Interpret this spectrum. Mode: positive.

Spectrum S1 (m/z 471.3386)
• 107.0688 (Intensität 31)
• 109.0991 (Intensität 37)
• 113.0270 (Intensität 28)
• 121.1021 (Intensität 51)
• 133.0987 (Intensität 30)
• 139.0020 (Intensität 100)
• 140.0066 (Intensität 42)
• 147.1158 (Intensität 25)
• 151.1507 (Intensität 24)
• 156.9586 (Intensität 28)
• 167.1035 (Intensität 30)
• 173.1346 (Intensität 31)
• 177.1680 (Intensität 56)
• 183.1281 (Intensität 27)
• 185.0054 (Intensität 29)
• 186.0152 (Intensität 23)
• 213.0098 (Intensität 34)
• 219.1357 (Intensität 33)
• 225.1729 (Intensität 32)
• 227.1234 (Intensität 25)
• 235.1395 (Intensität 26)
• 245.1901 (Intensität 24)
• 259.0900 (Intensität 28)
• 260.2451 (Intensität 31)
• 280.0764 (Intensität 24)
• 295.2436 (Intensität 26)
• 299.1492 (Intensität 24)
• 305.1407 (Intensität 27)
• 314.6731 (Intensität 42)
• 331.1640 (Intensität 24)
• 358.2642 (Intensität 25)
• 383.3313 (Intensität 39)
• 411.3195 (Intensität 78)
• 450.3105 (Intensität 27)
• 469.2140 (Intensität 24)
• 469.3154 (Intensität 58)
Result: Mass differences fit C2H4O2 to 411.3195. Fragments with one fitting formula: 147.1158 C11H15+. No formula scored well. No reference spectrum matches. Observed at 504 s.

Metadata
Species: Homo sapiens
Acquired on: maXis
Study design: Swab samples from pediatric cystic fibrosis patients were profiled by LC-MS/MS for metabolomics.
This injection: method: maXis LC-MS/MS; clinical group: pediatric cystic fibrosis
Project: Pediatric CF samples
